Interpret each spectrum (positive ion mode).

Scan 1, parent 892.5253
ion 71.085: 477 "C5H11+" | ion 81.033: 42 "C5H5O+" | ion 99.080: 999 "C6H11O+" | ion 109.028: 113 "C6H5O2+" | ion 127.039: 219 "C6H7O3+" | ion 225.112: 54 "C12H17O4+" | ion 285.133: 110 "C14H21O6+" | ion 341.195: 164 "C18H29O6+"
Interpretation: Best ion formula, uncertain: C44H78NO17+. (p = 0.62). Eluted at 9.1 min.

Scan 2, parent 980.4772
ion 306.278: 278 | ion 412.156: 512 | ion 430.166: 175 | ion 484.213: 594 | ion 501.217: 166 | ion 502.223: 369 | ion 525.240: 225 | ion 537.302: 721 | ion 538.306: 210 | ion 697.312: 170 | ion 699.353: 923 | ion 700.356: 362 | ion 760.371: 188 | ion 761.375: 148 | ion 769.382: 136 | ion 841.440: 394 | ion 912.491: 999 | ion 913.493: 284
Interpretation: Not annotated. Eluted at 9.1 min.

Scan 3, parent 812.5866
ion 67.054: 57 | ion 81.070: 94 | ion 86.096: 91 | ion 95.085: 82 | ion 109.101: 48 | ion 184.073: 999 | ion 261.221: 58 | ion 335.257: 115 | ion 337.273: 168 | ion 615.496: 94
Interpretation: By mass alone: 95.085 C7H11+, 86.096 C5H12N+, 81.070 C6H9+, 67.054 C5H7+. Eluted at 9.1 min.

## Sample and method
Instrument: Q Exactive
Method: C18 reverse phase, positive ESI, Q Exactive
Run type: blank
Dataset: Chemical and Genetic Fungal Diversity
